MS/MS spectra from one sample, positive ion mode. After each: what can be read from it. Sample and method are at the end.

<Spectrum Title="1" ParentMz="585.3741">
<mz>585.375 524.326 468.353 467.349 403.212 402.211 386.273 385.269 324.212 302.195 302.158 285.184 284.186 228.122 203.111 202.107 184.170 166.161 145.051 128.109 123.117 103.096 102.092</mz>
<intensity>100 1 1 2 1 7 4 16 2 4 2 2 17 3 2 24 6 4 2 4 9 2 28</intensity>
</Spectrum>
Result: C30H53N2O9+; most likely C30H52N2O9 as [M+H]+. No structure assigned. RT = 192 s

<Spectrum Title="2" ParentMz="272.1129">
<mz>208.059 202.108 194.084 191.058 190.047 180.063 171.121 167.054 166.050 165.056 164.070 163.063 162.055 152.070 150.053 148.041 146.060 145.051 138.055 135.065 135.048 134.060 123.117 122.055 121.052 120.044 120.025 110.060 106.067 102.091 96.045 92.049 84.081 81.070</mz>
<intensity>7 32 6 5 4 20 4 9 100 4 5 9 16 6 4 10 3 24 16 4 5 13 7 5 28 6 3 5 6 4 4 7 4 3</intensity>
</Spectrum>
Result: C12H18NO6+; most likely C12H17NO6 as [M+H]+. No structure assigned. RT = 194 s

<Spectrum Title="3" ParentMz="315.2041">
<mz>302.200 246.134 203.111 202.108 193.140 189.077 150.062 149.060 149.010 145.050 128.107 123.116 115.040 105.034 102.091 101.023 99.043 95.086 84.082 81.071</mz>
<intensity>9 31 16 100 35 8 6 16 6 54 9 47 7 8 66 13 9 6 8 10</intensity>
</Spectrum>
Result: Low-mass fragments fit 101.023 C4H5O3+, 84.082 C5H10N+, 81.071 C6H9+. No formula scored well. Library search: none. RT = 197 s

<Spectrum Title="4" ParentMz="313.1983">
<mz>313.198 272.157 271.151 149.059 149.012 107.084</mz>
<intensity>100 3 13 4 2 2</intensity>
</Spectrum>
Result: Mass differences fit C3H6 to 271.151. Ion formula probably C15H30NaO5+. RT = 311 s

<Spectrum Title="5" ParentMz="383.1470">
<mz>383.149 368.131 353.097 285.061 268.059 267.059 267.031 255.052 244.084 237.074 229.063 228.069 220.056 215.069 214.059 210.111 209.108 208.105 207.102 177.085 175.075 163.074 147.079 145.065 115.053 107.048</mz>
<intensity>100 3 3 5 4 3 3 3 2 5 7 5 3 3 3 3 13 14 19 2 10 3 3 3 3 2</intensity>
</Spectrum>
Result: Composition C20H24NaO6+; not identified further. Another ion of the same compound would help confirm this. RT = 340 s

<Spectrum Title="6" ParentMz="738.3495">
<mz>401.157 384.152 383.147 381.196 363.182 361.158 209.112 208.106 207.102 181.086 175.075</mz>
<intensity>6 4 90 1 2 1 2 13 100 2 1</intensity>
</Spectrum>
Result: Ion formula probably C40H52NO12+. Another ion of the same compound would help confirm this. RT = 341 s

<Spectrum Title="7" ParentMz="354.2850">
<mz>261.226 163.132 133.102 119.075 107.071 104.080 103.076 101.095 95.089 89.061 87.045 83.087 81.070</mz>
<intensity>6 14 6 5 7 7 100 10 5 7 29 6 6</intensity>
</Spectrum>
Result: Ion formula probably C17H40NO6+. The call may need more than this one scan. RT = 390 s

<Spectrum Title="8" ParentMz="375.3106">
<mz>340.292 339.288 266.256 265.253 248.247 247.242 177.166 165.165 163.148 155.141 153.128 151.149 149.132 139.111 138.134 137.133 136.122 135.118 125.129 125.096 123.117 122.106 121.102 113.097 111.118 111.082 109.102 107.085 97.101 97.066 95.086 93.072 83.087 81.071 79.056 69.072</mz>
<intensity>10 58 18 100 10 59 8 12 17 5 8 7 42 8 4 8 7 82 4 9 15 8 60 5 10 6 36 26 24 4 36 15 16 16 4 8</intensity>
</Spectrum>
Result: Mass differences fit 2 H2O to 339.288. Likely the lipid MG 18:0;O (C21H42O5, [M+H]+). RT = 436 s

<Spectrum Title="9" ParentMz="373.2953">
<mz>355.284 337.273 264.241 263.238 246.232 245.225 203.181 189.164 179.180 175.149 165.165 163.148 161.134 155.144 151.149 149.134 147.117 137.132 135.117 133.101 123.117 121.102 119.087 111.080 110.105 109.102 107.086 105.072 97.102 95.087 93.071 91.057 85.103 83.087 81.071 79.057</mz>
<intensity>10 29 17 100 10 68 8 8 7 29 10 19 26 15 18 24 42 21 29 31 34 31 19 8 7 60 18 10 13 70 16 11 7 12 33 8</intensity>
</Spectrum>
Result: Mass differences fit 2 H2O to 337.273. Tentatively the lipid MG 18:1;O (C21H40O5, [M+H]+). RT = 451 s

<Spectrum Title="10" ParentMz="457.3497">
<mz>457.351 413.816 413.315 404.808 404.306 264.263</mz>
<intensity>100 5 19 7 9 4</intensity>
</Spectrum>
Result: Composition C24H50NaO6+; not identified further. Another ion of the same compound would help confirm this. RT = 513 s

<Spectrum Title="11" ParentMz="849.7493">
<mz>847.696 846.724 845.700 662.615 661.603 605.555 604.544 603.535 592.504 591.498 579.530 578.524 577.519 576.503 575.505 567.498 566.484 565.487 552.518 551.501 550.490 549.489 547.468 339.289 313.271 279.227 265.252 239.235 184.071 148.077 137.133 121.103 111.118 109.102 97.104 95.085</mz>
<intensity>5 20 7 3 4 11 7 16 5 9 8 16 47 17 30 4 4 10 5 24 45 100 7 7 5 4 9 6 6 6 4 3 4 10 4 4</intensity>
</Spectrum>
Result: Ion formula probably C53H101O7+. RT = 641 s

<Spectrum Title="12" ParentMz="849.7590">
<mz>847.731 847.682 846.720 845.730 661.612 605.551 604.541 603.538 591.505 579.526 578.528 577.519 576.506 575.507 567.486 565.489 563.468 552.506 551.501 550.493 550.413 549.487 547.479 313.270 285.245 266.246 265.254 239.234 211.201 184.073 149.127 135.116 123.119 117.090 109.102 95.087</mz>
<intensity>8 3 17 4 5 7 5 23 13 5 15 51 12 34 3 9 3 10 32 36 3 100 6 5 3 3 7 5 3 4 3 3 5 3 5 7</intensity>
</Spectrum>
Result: Ion formula probably C53H101O7+. RT = 643 s

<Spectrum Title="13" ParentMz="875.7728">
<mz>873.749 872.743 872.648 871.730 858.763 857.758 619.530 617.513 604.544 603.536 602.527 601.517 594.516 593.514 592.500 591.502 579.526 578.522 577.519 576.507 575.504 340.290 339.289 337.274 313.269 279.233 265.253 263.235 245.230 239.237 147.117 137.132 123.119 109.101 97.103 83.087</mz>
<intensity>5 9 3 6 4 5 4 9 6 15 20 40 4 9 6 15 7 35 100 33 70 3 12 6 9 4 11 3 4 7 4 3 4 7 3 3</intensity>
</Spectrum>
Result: C55H103O7+; most likely C55H102O7 as [M+H]+. No structure assigned. RT = 673 s.
Candidates for C55H102O7 [M+H]+, with the chance of each: CCCCCC=CCC=CCCCCCCCC(=O)OC(CO)COC(=O)CCCCCCCC(CCCCCCCCC)OC(=O)CCCCCCCCCCCCCCC, p=0.05 | CCCCCC=CCC=CCCCCCCCC(=O)OCC(CO)OC(=O)CCCCCC(CCCCCCCCCCC)OC(=O)CCCCCCCCCCCCCCC, p=0.04 | CCCCCC=CCC=CCCCCCCCC(=O)OC(CO)COC(=O)CCCCCC(CCCCCCCCCCC)OC(=O)CCCCCCCCCCCCCCC, p=0.04 | none of these, p=0.87

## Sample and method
Source given for the study: food metagenome
Acquired on: maXis
Food category: food_source_plant
Extract: ethanol-water (9:1)
Method: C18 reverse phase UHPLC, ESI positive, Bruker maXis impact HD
Material: Rapeseed_oil
Setting: liquid
Project: GFOP - Food - Beverage - Data set 1
